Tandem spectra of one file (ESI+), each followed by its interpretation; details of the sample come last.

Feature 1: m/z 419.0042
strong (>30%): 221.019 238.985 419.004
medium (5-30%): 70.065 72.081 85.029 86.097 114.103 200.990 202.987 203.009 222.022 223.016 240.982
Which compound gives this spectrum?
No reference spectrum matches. No confident formula. Low-mass fragments fit 114.103 C5H12N3+, 86.097 C5H12N+, 85.029 C4H5O2+, 72.081 C4H10N+, 70.065 C4H8N+. It comes off at 143 s.

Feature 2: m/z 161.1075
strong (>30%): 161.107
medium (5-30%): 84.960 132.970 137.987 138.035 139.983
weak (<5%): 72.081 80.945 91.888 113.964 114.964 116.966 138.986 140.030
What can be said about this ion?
Ion formula probably C10H13N2+. May be an in-source fragment. It comes off at 145 s.

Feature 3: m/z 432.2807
strong (>30%): 89.060 [C4H9O2+] 133.086 [C6H13O3+]
medium (5-30%): 87.044 [C4H7O2+] 90.063 177.112 [C8H17O4+] 415.254 [C18H39O10+ loss of NH3]
weak (<5%): 86.097 134.090
Which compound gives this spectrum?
Likely Nonaethylene glycol, OCCOCCOCCOCCOCCOCCOCCOCCOCCO (C18H38O10, [M+NH4]+). Likely class: Organooxygen compounds. Estimated probability 0.87. It comes off at 150 s.
Possible structures for C18H38O10 [M+NH4]+ (probability): Nonaethylene glycol, OCCOCCOCCOCCOCCOCCOCCOCCOCCO, p=87% | none of these, p=13%

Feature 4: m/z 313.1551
strong (>30%): 313.154 [C18H21N2O3+ precursor]
medium (5-30%): 70.065 [C4H8N+] 72.081 [C4H10N+] 86.097 [C5H12N+] 98.096 [C6H12N+] 110.071 120.081 [C8H10N+] 121.089 [C8H11N+•] 166.086 [C9H12NO2+] 169.133 267.150 [C17H19N2O+ loss of CH2O2]
weak (<5%): 84.081 [C5H10N+] 100.076 [C5H10NO+] 197.165
Annotation?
Likely Phe-Phe, NC(Cc1ccccc1)C(=O)NC(Cc1ccccc1)C(=O)O or a close isomer (C18H20N2O3, [M+H]+). Estimated probability 0.81. It comes off at 147 s.
Possible structures for C18H20N2O3 [M+H]+ (probability): Phe-Phe, NC(Cc1ccccc1)C(=O)NC(Cc1ccccc1)C(=O)O, p=46% | NC(Cc1ccccc1)C(=O)OC(=O)C(N)Cc1ccccc1, p=6% | none of these, p=48%

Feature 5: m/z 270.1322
strong (>30%): 270.131 [C11H21NNaO5+ precursor]
medium (5-30%): 180.102 [C10H14NO2+ loss of CH7NaO3] 252.123
weak (<5%): 80.050 [C5H6N+] 81.034 [C5H5O+] 84.960 86.097 [C5H12N+] 126.092 [C7H12NO+] 154.087 [C8H12NO2+] 162.091 [C10H12NO+] 208.097 224.128 248.901 254.139
What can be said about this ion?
[M+Na]+ of C11H21NO5; best candidate, uncertain: CCOC(=O)CCNC(=O)C(O)C(C)(C)CO. Another ion of the same compound would help confirm this. Estimated probability 0.56. It comes off at 149 s.

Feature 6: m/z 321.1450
strong (>30%): 122.060 [C7H8NO+] 136.076 [C8H10NO+] 150.055 [C8H8NO2+]
medium (5-30%): 70.065 [C4H8N+] 72.081 [C4H10N+] 84.081 [C5H10N+] 86.097 [C5H12N+] 120.081 [C8H10N+] 137.080 151.058 164.071 [C9H10NO2+] 168.066 [C8H10NO3+] 196.098 [C10H14NO3+] 303.170
Identity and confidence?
Ion formula probably C16H21N2O5+. Estimated probability 0.56. It comes off at 153 s.
Possible structures for C16H20N2O5 [M+H]+ (probability): CC1=C(O)C(=CO)C(CO)=CN1Cc1cnc(C)c(O)c1CO, p=7% | Cc1ncc(Cc2nc(C)c(O)c(CO)c2CO)c(CO)c1O, p=4% | Cc1ncc(CO)c(Cc2nc(C)c(O)c(CO)c2CO)c1O, p=4% | CC1=C(O)C(=CO)C(CO)=CN1Cc1c(CO)cnc(C)c1O, p=3% | none of these, p=82%

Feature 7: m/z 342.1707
strong (>30%): 58.066 [C3H8N+] 265.086 [C17H13O3+ loss of C3H11NO] 297.112 [C18H17O4+ loss of C2H7N] 342.170 [C20H24NO4+ precursor]
medium (5-30%): 70.065 [C4H8N+] 72.081 [C4H10N+] 86.097 [C5H12N+] 116.071 [C5H10NO2+] 120.081 [C8H10N+] 126.092 [C7H12NO+] 207.113 237.091 [C16H13O2+] 298.116 299.129 [C18H19O4+ loss of C2H5N]
Which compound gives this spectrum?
Composition C20H24NO4+; not identified further. Likely class: Aporphines. Estimated probability 1.00. It comes off at 147 s.
Possible structures for C20H23NO4 [M+H]+ (probability): Magnoflorine, COc1cc2c3c(c1[O-])-c1c(ccc(OC)c1O)CC3[N+](C)(C)CC2, p=30% | none of these, p=70%

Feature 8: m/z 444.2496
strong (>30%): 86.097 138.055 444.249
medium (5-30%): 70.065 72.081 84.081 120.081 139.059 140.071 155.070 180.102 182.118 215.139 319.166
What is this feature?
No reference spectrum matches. Candidate ion formulas, none certain: C24H34N3O5+, score 0.81. Top candidate: [M+H]+ of C24H33N3O5. Assuming C24H34N3O5+: main product ions: 319.166 C17H23N2O4+, 215.139 C10H19N2O3+, 182.118 C10H16NO2+, 180.102 C10H14NO2+, 155.070 C8H11O3+, 140.071 C7H10NO2+, 138.055 C7H8NO2+, 120.081 C8H10N+, 86.097 C5H12N+, 84.081 C5H10N+, 72.081 C4H10N+, 70.065 C4H8N+. It comes off at 148 s.

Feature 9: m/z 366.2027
strong (>30%): 136.076 [C8H10NO+] 173.129 [C8H17N2O2+] 207.113 [C11H15N2O2+]
medium (5-30%): 70.065 [C4H8N+] 72.081 [C4H10N+] 74.060 [C3H8NO+] 84.081 [C5H10N+] 86.097 [C5H12N+] 120.081 [C8H10N+] 137.079 174.132 201.124 [C9H17N2O3+] 208.117 235.108 [C12H15N2O3+]
Annotation?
C18H28N3O5+; most likely C18H27N3O5 as [M+H]+. No structure assigned. Estimated probability 0.97. It comes off at 143 s.
Possible structures for C18H27N3O5 [M+H]+ (probability): Ala-Tyr-Leu, CC(C)CC(NC(=O)C(Cc1ccc(O)cc1)NC(=O)C(C)N)C(=O)O, p=5% | Ala-Tyr-Ile, CCC(C)C(NC(=O)C(Cc1ccc(O)cc1)NC(=O)C(C)N)C(=O)O, p=4% | Tyr-Ala-Leu, CC(C)CC(NC(=O)C(C)NC(=O)C(N)Cc1ccc(O)cc1)C(=O)O, p=4% | none of these, p=87%

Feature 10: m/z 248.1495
strong (>30%): 118.086 [C5H12NO2+]
medium (5-30%): 72.045 [C3H6NO+] 119.090 184.097 [C9H14NO3+ loss of C2H8O2] 202.108 [C9H16NO4+ loss of C2H6O] 230.139 [C11H20NO4+ loss of H2O] 248.149 [C11H22NO5+ precursor]
weak (<5%): 86.097 101.060 102.055 116.034 124.076 224.927
What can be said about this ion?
Likely CCOC(=O)CCNC(=O)C(O)C(C)(C)CO (C11H21NO5, [M+H]+). Likely class: Carboxylic acids and derivatives. Estimated probability 0.74. It comes off at 150 s.
Possible structures for C11H21NO5 [M+H]+ (probability): CCOC(=O)CCNC(=O)C(O)C(C)(C)CO, p=74% | none of these, p=26%

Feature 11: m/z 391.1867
strong (>30%): 149.024 [C8H5O3+] 391.187 [C20H27N2O6+ precursor]
medium (5-30%): 57.070 [C4H9+] 71.086 [C5H11+] 148.051 150.027 167.034 [C8H7O4+] 176.082 273.123 [C15H17N2O3+]
weak (<5%): 177.085 291.134
Annotation?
Ion formula probably C20H27N2O6+. This spectrum alone may not be enough to confirm it. Estimated probability 0.65. It comes off at 154 s.

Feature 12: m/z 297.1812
strong (>30%): 180.102 [C10H14NO2+] 297.181 [C15H25N2O4+ precursor]
medium (5-30%): 101.060 [C5H9O2+]
weak (<5%): 55.055 [C4H7+] 70.065 [C4H8N+] 80.050 [C5H6N+] 81.070 [C6H9+] 84.081 [C5H10N+] 86.097 [C5H12N+] 104.053 120.081 [C8H10N+] 162.091 [C10H12NO+] 181.105 237.076
What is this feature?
Ion formula probably C15H25N2O4+. Estimated probability 0.51. It comes off at 141 s.

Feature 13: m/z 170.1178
strong (>30%): 95.086 [C7H11+ loss of C2H5NO2] 100.112 [C6H14N+ loss of C3H2O2] 110.060 [C6H8NO+ loss of C3H8O] 110.097 [C7H12N+ loss of C2H4O2] 111.081 [C7H11O+ loss of C2H5NO] 125.096 [C8H13O+ loss of CH3NO] 138.092 [C8H12NO+ loss of CH4O] 140.107 [C8H14NO+ loss of CH2O] 142.147 170.118 [C9H16NO2+ precursor]
medium (5-30%): 69.070 [C5H9+] 83.086 [C6H11+ loss of C3H5NO2] 85.065 [C5H9O+ loss of C4H7NO] 93.070 [C7H9+ loss of C2H7NO2]
What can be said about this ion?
C9H16NO2+; most likely C9H15NO2 as [M+H]+. No structure assigned. Estimated probability 0.81. It comes off at 149 s.

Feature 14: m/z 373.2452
strong (>30%): 86.097 [C5H12N+] 132.102 [C6H14NO2+] 196.145 [C10H18N3O+]
medium (5-30%): 70.065 [C4H8N+] 72.081 [C4H10N+] 84.045 [C4H6NO+] 84.081 [C5H10N+] 129.066 [C5H9N2O2+] 130.123 [C7H16NO+] 173.129 [C8H17N2O2+] 197.129 [C10H17N2O2+] 214.155 [C10H20N3O2+] 215.139 [C10H19N2O3+] 224.139 [C11H18N3O2+]
Annotation?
Tentatively Gln-Leu-Ile, CCC(C)C(NC(=O)C(CC(C)C)NC(=O)C(N)CCC(N)=O)C(=O)O or a related isomer (C17H32N4O5, [M+H]+). Estimated probability 0.52. It comes off at 146 s.
Possible structures for C17H32N4O5 [M+H]+ (probability): Gln-Ile-Leu, CCC(C)C(NC(=O)C(N)CCC(N)=O)C(=O)NC(CC(C)C)C(=O)O, p=8% | Gln-Leu-Ile, CCC(C)C(NC(=O)C(CC(C)C)NC(=O)C(N)CCC(N)=O)C(=O)O, p=5% | Gln-Leu-Leu, CC(C)CC(NC(=O)C(CC(C)C)NC(=O)C(N)CCC(N)=O)C(=O)O, p=5% | none of these, p=82%

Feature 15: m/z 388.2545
strong (>30%): 89.060 [C4H9O2+] 133.086 [C6H13O3+]
medium (5-30%): 86.097 87.044 [C4H7O2+] 173.129 177.113 [C8H17O4+] 371.228 [C16H35O9+ loss of NH3] 372.232
weak (<5%): 70.066 72.081 84.081 129.103 134.090 221.138
What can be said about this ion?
Likely Octaethylene glycol, OCCOCCOCCOCCOCCOCCOCCOCCO (C16H34O9, [M+NH4]+). Likely class: Organooxygen compounds. Estimated probability 0.88. It comes off at 143 s.
Possible structures for C16H34O9 [M+NH4]+ (probability): Octaethylene glycol, OCCOCCOCCOCCOCCOCCOCCOCCO, p=88% | none of these, p=12%

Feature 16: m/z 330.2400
strong (>30%): 72.081 [C4H10N+] 86.097 [C5H12N+] 171.149 [C9H19N2O+] 173.129 [C8H17N2O2+]
medium (5-30%): 84.081 [C5H10N+] 98.096 [C6H12N+] 132.102 [C6H14NO2+] 172.153 185.129 [C9H17N2O2+] 185.165 [C10H21N2O+] 199.145 [C10H19N2O2+] 201.124 [C9H17N2O3+] 213.160 [C11H21N2O2+] 231.170 [C11H23N2O3+ loss of C5H9NO]
Annotation?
C16H32N3O4+; most likely C16H31N3O4 as [M+H]+. No structure assigned. Estimated probability 0.93. It comes off at 146 s.
Possible structures for C16H31N3O4 [M+H]+ (probability): Val-Val-Leu, CC(C)CC(NC(=O)C(NC(=O)C(N)C(C)C)C(C)C)C(=O)O, p=29% | Val-Val-Ile, CCC(C)C(NC(=O)C(NC(=O)C(N)C(C)C)C(C)C)C(=O)O, p=18% | none of these, p=53%

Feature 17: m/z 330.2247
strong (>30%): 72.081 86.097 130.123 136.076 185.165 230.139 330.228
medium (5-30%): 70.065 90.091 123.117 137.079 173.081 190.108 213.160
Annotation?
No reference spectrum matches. No confident formula. Low-mass fragments fit 130.123 C7H16NO+, 123.117 C9H15+, 90.091 C4H12NO+, 86.097 C5H12N+, 72.081 C4H10N+, 70.065 C4H8N+. It comes off at 141 s.

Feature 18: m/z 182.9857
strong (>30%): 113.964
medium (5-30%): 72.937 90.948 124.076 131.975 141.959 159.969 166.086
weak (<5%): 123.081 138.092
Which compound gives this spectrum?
Reads as inorganic or metal-containing ion. Estimated probability 0.80. It comes off at 145 s.

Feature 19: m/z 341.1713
strong (>30%): 70.065 [C4H8N+] 180.066 [C9H10NO3+] 198.077 [C9H12NO4+] 229.155 [C11H21N2O3+] 265.086 287.139 [C16H19N2O3+ loss of 3 H2O] 297.112
medium (5-30%): 58.066 [C3H8N+] 86.097 [C5H12N+] 126.092 [C7H12NO+] 200.108 [C13H14NO+] 242.118 [C15H16NO2+ loss of CH9NO4] 288.122 305.150 [C16H21N2O4+ loss of 2 H2O]
Identity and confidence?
Composition C16H25N2O6+; not identified further. This scan alone may not settle the call. Estimated probability 0.94. It comes off at 153 s.

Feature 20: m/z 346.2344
strong (>30%): 86.097 [C5H12N+] 187.145 [C9H19N2O2+] 215.139 [C10H19N2O3+]
medium (5-30%): 74.060 [C3H8NO+] 87.100 101.071 [C4H9N2O+] 137.060 [C8H9O2+] 142.123 [C8H16NO+] 182.082 [C9H12NO3+] 184.043 188.148 233.150 [C10H21N2O4+] 287.104 301.119
Identity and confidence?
Tentatively Thr-Leu-Ile, CCC(C)C(NC(=O)C(CC(C)C)NC(=O)C(N)C(C)O)C(=O)O or a related isomer (C16H31N3O5, [M+H]+). Likely class: Polypeptides. Estimated probability 0.52. It comes off at 154 s.
Possible structures for C16H31N3O5 [M+H]+ (probability): Thr-Ile-Ile, CCC(C)C(NC(=O)C(NC(=O)C(N)C(C)O)C(C)CC)C(=O)O, p=13% | Thr-Ile-Leu, CCC(C)C(NC(=O)C(N)C(C)O)C(=O)NC(CC(C)C)C(=O)O, p=7% | Thr-Leu-Ile, CCC(C)C(NC(=O)C(CC(C)C)NC(=O)C(N)C(C)O)C(=O)O, p=5% | none of these, p=75%

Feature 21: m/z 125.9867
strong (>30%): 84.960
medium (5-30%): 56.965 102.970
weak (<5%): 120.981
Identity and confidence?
Probably not a sample metabolite as such: calcium adduct ion, CaC3H4NO2+. Estimated probability 0.65. It comes off at 154 s.

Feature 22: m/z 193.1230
strong (>30%): 133.102 [C10H13+ loss of C2H4O2] 147.117 [C11H15+ loss of CH2O2]
medium (5-30%): 89.060 91.054 [C7H7+] 105.070 [C8H9+ loss of C4H8O2] 107.086 [C8H11+ loss of C4H6O2] 120.081 134.105 135.044 [C8H7O2+ loss of C4H10] 138.067 142.979 170.973 175.112 [C12H15O+ loss of H2O] 193.123 [C12H17O2+ precursor]
Identity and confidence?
C12H17O2+; most likely C12H16O2 as [M+H]+. No structure assigned. Estimated probability 0.85. It comes off at 152 s.

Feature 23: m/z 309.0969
strong (>30%): 139.039 [C7H7O3+] 181.050 [C9H9O4+]
medium (5-30%): 55.055 [C4H7+] 72.081 86.097 96.044 101.060 [C5H9O2+] 120.081 129.055 [C6H9O3+] 140.043 163.039 [C9H7O3+] 182.053 209.129
weak (<5%): 111.044 [C6H7O2+]
What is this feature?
Ion formula probably C15H17O7+. Estimated probability 0.88. It comes off at 147 s.

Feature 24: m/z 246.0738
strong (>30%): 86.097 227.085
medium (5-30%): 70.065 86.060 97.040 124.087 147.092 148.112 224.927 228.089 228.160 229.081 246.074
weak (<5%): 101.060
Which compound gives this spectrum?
Composition C11H13NNaO4+; not identified further. Another ion of the same compound would help confirm this. Much of the strong signal is not assigned to this ion. It comes off at 142 s.

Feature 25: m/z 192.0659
strong (>30%): 146.060 [C9H8NO+ loss of CH2O2]
medium (5-30%): 120.081 [C8H10N+ loss of C2O3] 128.020 147.064 192.066 [C10H10NO3+ precursor]
weak (<5%): 59.050
Which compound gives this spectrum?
[M+H]+ of C10H9NO3; best candidate, uncertain: 5-hydroxyindole-3-acetic acid, O=C(O)Cc1c[nH]c2ccc(O)cc12. Likely class: Indoles and derivatives. Estimated probability 0.56. It comes off at 142 s.
Possible structures for C10H9NO3 [M+H]+ (probability): 5-hydroxyindole-3-acetic acid, O=C(O)Cc1c[nH]c2ccc(O)cc12, p=56% | (2-oxo-2,3-dihydro-1H-indol-3-yl)acetic acid, O=C(O)CC1C(O)=Nc2ccccc21, p=7% | none of these, p=37%

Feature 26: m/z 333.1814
strong (>30%): 86.097 [C5H12N+] 173.129 [C8H17N2O2+] 333.181 [C18H25N2O4+ precursor]
medium (5-30%): 55.055 [C4H7+] 70.065 [C4H8N+] 72.081 [C4H10N+] 87.055 [C3H7N2O+] 120.081 [C8H10N+] 128.107 [C7H14NO+] 174.132 201.124 [C9H17N2O3+] 233.128 [C13H17N2O2+] 235.108 [C12H15N2O3+ loss of C6H10O]
weak (<5%): 101.060 [C5H9O2+]
Annotation?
C18H25N2O4+; most likely C18H24N2O4 as [M+H]+. No structure assigned. This scan alone may not settle the call. Estimated probability 0.75. It comes off at 145 s.

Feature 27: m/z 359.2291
strong (>30%): 86.097 [C5H12N+] 200.140 [C9H18N3O2+] 228.134 [C10H18N3O3+]
medium (5-30%): 70.065 [C4H8N+] 72.081 [C4H10N+] 132.102 [C6H14NO2+] 141.103 [C7H13N2O+] 155.118 [C8H15N2O+] 183.113 [C9H15N2O2+] 201.124 [C9H17N2O3+] 201.143 229.119 [C10H17N2O4+] 229.156 [C11H21N2O3+] 325.176
What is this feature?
Tentatively Asn-Leu-Ile, CCC(C)C(NC(=O)C(CC(C)C)NC(=O)C(N)CC(N)=O)C(=O)O or a related isomer (C16H30N4O5, [M+H]+). Likely class: Polypeptides. Estimated probability 0.52. It comes off at 151 s.

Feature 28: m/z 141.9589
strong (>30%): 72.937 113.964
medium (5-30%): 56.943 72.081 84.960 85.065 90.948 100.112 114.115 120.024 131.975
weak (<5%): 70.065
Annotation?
Reads as inorganic or metal-containing ion. Estimated probability 0.80. It comes off at 148 s.

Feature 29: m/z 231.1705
strong (>30%): 72.081 [C4H10N+] 86.097 [C5H12N+]
medium (5-30%): 55.055 [C4H7+] 112.076 [C6H10NO+] 132.102 [C6H14NO2+ loss of C5H9NO] 138.092 [C8H12NO+ loss of C3H11NO2] 156.102 [C8H14NO2+ loss of C3H9NO] 160.133 [C8H18NO2+ loss of C3H5NO] 170.118 [C9H16NO2+ loss of C2H7NO] 186.022 214.144 [C11H20NO3+ loss of NH3] 214.181 231.170 [C11H23N2O3+ precursor]
weak (<5%): 157.134 [C8H17N2O+ loss of C3H6O2]
Which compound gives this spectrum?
C11H23N2O3+; most likely C11H22N2O3 as [M+H]+. No structure assigned. Likely class: Carboxylic acids and derivatives. Estimated probability 0.95. It comes off at 151 s.
Possible structures for C11H22N2O3 [M+H]+ (probability): Valylleucine, CC(C)CC(NC(=O)C(N)C(C)C)C(=O)O, p=17% | ValylIsoleucine, CCC(C)C(NC(=O)C(N)C(C)C)C(=O)O, p=11% | none of these, p=72%
